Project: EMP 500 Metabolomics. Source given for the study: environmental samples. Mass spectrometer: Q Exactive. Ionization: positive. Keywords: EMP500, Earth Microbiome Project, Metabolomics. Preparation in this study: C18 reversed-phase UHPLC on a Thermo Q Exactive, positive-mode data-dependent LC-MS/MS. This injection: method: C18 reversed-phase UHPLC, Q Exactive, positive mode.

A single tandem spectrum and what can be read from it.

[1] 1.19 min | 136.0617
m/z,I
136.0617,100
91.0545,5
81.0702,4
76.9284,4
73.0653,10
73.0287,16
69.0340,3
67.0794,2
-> Ion formula probably C5H6N5+.
